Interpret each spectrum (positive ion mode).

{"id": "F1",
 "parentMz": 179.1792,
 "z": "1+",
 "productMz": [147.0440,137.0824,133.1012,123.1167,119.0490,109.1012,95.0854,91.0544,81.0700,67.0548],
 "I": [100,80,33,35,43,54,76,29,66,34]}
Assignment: Tentative composition C13H23+. Some main peaks are unassigned, so the spectrum may be mixed. RT = 9 s

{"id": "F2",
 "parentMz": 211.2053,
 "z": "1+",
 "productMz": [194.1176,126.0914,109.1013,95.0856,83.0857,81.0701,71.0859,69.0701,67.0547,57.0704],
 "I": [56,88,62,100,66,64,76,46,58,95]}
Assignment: By mass alone: 109.1013 C8H13+, 95.0856 C7H11+, 83.0857 C6H11+, 81.0701 C6H9+, 71.0859 C5H11+, 69.0701 C5H9+, 67.0547 C5H7+, 57.0704 C4H9+. RT = 13 s

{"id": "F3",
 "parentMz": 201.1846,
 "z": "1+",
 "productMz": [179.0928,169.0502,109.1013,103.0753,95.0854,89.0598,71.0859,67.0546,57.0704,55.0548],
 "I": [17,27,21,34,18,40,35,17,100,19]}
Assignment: Tentatively Dodecanoic acid, CCCCCCCCCCCC(=O)O or a related isomer (C12H24O2, [M+H]+). Likely class: Fatty Acyls. RT = 28 s.
Chance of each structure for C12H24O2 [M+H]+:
Dodecanoic acid, CCCCCCCCCCCC(=O)O (30%)
something else (70%)
Peaks:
55.0548: C4H7+
57.0704: C4H9+
67.0546: C5H7+
71.0859: C5H11+
95.0854: C7H11+
103.0753: C5H11O2+ loss of C7H14
109.1013: C8H13+ loss of C4H12O2

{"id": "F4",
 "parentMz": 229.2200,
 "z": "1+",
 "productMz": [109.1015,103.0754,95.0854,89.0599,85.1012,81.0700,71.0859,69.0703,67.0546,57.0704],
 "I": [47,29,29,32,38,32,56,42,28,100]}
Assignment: Unassigned. RT = 30 s

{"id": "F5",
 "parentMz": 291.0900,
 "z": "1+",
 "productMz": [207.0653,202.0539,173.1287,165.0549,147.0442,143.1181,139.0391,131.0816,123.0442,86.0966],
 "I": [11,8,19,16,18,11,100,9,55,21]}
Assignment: By mass alone: 86.0966 C5H12N+. Commonly read as 86.0966 (leucine or isoleucine immonium), though other structures fit. RT = 39 s

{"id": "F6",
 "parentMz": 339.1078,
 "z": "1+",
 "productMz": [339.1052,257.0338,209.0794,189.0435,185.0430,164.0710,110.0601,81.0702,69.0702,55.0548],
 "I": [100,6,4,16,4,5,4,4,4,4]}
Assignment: By mass alone: 81.0702 C6H9+, 69.0702 C5H9+, 55.0548 C4H7+. RT = 50 s

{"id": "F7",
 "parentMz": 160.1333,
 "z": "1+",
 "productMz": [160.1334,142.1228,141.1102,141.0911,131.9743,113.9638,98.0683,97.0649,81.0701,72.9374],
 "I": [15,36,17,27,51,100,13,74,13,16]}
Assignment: Composition C8H18NO2+; not identified further. Some main peaks are unassigned, so the spectrum may be mixed. RT = 52 s

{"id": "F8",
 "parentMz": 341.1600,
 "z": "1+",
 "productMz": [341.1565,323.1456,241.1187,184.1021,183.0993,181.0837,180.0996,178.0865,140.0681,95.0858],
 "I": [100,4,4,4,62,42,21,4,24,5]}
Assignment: By mass alone: 95.0858 C7H11+. RT = 55 s

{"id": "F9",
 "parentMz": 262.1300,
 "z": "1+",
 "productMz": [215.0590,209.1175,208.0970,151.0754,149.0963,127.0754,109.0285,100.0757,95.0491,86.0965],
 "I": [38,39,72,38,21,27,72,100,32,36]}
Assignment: Likely formula C11H19NO6 ([M+H]+, ion C11H20NO6+). RT = 67 s.
Peaks:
86.0965: C5H12N+
95.0491: C6H7O+
100.0757: C5H10NO+
109.0285: C6H5O2+
127.0754: C7H11O2+
149.0963: C10H13O+
151.0754: C9H11O2+
208.0970: C11H14NO3+ loss of 3 H2O

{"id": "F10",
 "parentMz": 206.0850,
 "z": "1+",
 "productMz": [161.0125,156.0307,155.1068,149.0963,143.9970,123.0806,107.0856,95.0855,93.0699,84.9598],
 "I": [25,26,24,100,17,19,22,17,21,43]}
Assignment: By mass alone: 95.0855 C7H11+. RT = 77 s

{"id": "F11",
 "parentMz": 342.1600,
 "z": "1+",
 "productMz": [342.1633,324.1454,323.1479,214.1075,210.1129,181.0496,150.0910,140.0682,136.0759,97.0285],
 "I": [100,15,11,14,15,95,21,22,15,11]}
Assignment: Not annotated. RT = 84 s

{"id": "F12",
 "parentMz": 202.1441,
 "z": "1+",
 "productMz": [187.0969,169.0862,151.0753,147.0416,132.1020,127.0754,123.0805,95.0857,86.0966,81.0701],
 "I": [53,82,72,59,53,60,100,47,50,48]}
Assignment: Tentative composition C10H20NO3+. RT = 84 s.
Peaks:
81.0701: C6H9+
86.0966: C5H12N+
95.0857: C7H11+
123.0805: C8H11O+ loss of C2H9NO2
127.0754: C7H11O2+ loss of C3H9NO
132.1020: C6H14NO2+ loss of C4H6O

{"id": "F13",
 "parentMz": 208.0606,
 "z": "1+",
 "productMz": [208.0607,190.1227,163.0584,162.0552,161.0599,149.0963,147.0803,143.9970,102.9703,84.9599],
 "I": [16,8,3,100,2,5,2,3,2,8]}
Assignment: Likely formula C10H9NO4 ([M+H]+, ion C10H10NO4+). RT = 96 s.
Peaks:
162.0552: C9H8NO2+ loss of CH2O2
208.0607: precursor

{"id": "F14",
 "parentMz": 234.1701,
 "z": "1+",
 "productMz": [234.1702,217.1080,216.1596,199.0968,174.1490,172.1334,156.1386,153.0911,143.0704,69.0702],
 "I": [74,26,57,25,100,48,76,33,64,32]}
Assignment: Tentative composition C11H24NO4+. RT = 105 s.
Peaks:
69.0702: C5H9+
153.0911: C9H13O2+ loss of C2H11NO2
156.1386: C9H18NO+ loss of C2H6O3
172.1334: C9H18NO2+ loss of C2H6O2
174.1490: C9H20NO2+ loss of C2H4O2
216.1596: C11H22NO3+ loss of H2O
234.1702: precursor

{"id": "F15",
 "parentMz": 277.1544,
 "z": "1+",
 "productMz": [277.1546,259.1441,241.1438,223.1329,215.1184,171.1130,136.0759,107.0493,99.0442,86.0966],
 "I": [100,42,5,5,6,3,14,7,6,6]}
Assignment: Tentatively Cyclo(Tyr-Leu), CC(C)CC1NC(=O)C(Cc2ccc(O)cc2)NC1=O or a related isomer (C15H20N2O3, [M+H]+). RT = 130 s.
Chance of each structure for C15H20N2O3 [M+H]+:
Cyclo(Tyr-Leu), CC(C)CC1NC(=O)C(Cc2ccc(O)cc2)NC1=O (55%)
CCC(C)C1NC(=O)C(Cc2ccc(O)cc2)NC1=O (3%)
something else (42%)
Peaks:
86.0966: C5H12N+
99.0442: C5H7O2+
107.0493: C7H7O+
136.0759: C8H10NO+
171.1130: C8H15N2O2+
215.1184: C13H15N2O+ loss of C2H6O2
223.1329: C13H19O3+ loss of C2H2N2
259.1441: C15H19N2O2+ loss of H2O
277.1546: precursor

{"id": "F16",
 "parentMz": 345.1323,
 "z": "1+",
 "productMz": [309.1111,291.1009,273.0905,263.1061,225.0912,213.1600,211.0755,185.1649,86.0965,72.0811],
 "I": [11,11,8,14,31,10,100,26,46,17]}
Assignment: Precursor loses 2 H2O to 309.1111, 3 H2O to 291.1009. By mass alone: 86.0965 C5H12N+, 72.0811 C4H10N+. Commonly read as 86.0965 (leucine or isoleucine immonium), though other structures fit. RT = 143 s

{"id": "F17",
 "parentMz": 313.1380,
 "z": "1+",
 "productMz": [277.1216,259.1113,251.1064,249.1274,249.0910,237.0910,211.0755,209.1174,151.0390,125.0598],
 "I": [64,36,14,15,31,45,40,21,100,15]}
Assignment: No annotation. RT = 153 s

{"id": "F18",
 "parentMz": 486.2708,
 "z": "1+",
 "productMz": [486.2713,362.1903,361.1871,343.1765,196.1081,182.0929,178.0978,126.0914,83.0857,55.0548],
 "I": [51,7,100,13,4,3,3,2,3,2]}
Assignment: No confident match or formula. RT = 184 s

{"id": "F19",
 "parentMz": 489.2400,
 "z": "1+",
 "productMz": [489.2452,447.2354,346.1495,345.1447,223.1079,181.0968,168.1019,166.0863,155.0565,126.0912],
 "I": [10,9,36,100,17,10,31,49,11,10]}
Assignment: Tentative composition C27H30FN6O2+. RT = 190 s.
Peaks:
126.0912: C7H12NO+
155.0565: C5H7N4O2+
166.0863: C9H12NO2+
168.1019: C9H14NO2+
181.0968: C9H13N2O2+
223.1079: C9H13N5O2+•
345.1447: C19H17N6O+
489.2452: precursor

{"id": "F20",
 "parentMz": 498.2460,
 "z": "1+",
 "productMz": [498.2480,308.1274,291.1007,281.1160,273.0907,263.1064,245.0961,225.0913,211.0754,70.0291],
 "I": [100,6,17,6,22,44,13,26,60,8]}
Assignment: Formula candidates: C21H41NO10P+, score 0.56; C28H36NO7+, score 0.33; C26H37NNaO7+, score 0.11. Under C21H41NO10P+: fragment formulas: 308.1274 C12H23NO6P+, 291.1007 C12H20O6P+, 281.1160 C11H22O6P+, 273.0907 C19H13O2+, 263.1064 C18H15O2+, 245.0961 C18H13O+, 225.0913 C15H13O2+, 211.0754 C14H11O2+, 70.0291 C3H4NO+. RT = 197 s

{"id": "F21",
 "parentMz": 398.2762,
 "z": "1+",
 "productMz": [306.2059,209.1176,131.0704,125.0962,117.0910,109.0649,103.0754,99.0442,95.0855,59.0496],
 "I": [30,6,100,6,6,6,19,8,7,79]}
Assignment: Tentative composition C18H40NO8+. This scan alone may not settle the call. RT = 197 s.
Chance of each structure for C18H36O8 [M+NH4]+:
CC(O)COC(C)COC(C)COC(C)COC(C)COC(C)C(=O)O (in silico) (12%)
something else (88%)
Peaks:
59.0496: C3H7O+
95.0855: C7H11+
99.0442: C5H7O2+
103.0754: C5H11O2+
109.0649: C7H9O+
117.0910: C6H13O2+
131.0704: C6H11O3+
209.1176: C12H17O3+

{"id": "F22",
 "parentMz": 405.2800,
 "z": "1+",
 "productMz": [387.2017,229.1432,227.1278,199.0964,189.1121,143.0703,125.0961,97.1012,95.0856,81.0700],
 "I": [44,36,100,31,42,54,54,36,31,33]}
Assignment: By mass alone: 97.1012 C7H13+, 95.0856 C7H11+, 81.0700 C6H9+. RT = 214 s

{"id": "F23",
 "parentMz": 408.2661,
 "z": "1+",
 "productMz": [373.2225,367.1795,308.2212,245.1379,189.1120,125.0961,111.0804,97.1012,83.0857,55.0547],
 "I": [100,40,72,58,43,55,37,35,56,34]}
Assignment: By mass alone: 97.1012 C7H13+, 83.0857 C6H11+, 55.0547 C4H7+. RT = 216 s

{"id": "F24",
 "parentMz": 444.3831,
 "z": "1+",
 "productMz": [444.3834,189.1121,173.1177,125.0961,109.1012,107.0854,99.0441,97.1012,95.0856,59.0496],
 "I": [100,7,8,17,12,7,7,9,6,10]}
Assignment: Formula candidates: C29H50NO2+, score 0.40. By mass alone: 173.1177 C9H17O3+, 109.1012 C8H13+, 107.0854 C8H11+, 97.1012 C7H13+, 95.0856 C7H11+, 59.0496 C3H7O+. RT = 222 s

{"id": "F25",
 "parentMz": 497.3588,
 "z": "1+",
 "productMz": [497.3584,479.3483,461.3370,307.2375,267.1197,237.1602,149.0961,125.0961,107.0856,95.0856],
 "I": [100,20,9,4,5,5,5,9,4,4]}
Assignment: Formula candidates: C27H49N2O6+, score 0.90. If right, neutral C27H48N2O6, [M+H]+. Under C27H49N2O6+: peaks explained: 479.3483 C27H47N2O5+, 461.3370 C27H45N2O4+, 307.2375 C18H31N2O2+, 237.1602 C13H21N2O2+, 149.0961 C10H13O+, 107.0856 C8H11+, 95.0856 C7H11+. Precursor loses H2O to 479.3483, 2 H2O to 461.3370. RT = 224 s

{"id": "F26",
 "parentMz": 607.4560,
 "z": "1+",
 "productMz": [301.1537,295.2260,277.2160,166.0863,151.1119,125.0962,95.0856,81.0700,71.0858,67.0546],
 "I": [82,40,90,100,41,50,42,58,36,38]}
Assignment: Tentative composition C36H63O7+. RT = 228 s.
Peaks:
67.0546: C5H7+
71.0858: C5H11+
81.0700: C6H9+
95.0856: C7H11+
151.1119: C10H15O+
277.2160: C18H29O2+
295.2260: C18H31O3+

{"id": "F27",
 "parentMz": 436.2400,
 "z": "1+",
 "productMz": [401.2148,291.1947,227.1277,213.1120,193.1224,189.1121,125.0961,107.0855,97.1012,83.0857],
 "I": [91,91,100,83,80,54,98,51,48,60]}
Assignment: By mass alone: 107.0855 C8H11+, 97.1012 C7H13+, 83.0857 C6H11+. RT = 231 s

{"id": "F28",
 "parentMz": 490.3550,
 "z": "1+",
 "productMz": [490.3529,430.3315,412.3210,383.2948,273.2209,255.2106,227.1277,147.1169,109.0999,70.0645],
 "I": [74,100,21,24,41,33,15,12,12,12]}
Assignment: Likely formula C29H47NO5 ([M+H]+, ion C29H48NO5+). Likely class: Steroids and steroid derivatives. RT = 248 s.
Chance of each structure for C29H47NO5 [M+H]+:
CC(=O)OC1CC(CO)CNC12OC1CC3C4CCC5CC(O)CCC5(C)C4CCC3(C)C1C2C (in silico) (15%)
CC(=O)OC1CCC2(C)C(CCC3C2CCC2(C)C3CC3OC4(NCC(CO)CC4O)C(C)C32)C1 (in silico) (3%)
something else (82%)
Peaks:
70.0645: C4H8N+
147.1169: C11H15+
227.1277: C12H19O4+
255.2106: C19H27+
273.2209: C19H29O+
383.2948: C26H39O2+
412.3210: C27H42NO2+ loss of C2H6O3
430.3315: C27H44NO3+ loss of C2H4O2
490.3529: precursor

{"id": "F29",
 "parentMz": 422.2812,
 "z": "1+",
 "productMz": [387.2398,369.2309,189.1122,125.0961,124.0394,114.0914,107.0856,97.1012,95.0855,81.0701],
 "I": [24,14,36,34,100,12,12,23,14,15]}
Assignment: By mass alone: 107.0856 C8H11+, 97.1012 C7H13+, 95.0855 C7H11+, 81.0701 C6H9+. RT = 249 s

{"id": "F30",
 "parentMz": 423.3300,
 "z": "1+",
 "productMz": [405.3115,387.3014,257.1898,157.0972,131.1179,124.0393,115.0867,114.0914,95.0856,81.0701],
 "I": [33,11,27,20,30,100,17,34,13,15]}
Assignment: By mass alone: 115.0867 C5H11N2O+, 95.0856 C7H11+, 81.0701 C6H9+. RT = 251 s

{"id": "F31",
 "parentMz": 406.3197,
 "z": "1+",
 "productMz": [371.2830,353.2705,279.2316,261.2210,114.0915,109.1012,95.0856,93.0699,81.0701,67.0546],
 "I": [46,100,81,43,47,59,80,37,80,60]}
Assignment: Precursor loses H2O + NH3 to 371.2830. By mass alone: 109.1012 C8H13+, 95.0856 C7H11+, 93.0699 C7H9+, 81.0701 C6H9+, 67.0546 C5H7+. RT = 269 s

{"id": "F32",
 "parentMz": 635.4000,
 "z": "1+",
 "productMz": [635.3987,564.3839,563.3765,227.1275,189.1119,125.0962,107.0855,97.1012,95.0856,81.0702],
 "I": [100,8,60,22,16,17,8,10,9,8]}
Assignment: Tentative composition C30H60NaO12+. Another ion of the same compound would help confirm this. RT = 271 s.
Peaks:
81.0702: C6H9+
95.0856: C7H11+
97.1012: C7H13+
107.0855: C8H11+
189.1119: C9H17O4+
227.1275: C12H19O4+
635.3987: precursor

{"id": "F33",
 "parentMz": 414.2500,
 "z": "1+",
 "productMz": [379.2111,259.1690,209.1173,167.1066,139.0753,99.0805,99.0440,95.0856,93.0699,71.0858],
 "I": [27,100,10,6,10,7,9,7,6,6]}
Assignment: Tentative composition C21H36NO7+. This scan alone may not settle the call. Some main peaks are unassigned, so the spectrum may be mixed. RT = 277 s

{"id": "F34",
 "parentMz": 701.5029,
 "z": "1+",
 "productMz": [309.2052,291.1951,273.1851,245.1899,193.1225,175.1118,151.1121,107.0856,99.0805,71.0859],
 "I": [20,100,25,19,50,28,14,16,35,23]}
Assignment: By mass alone: 151.1121 C10H15O+, 107.0856 C8H11+, 71.0859 C5H11+. RT = 297 s

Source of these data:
Organism: Homo sapiens
Instrument: Q Exactive
Extract: ethanol-water (9:1)
Clinical group: healthy
Material: feces
Method: C18 positive ESI, Q Exactive
Study: Amerindians UrbanizationGradient
Keywords: feces, urine, skin, urban
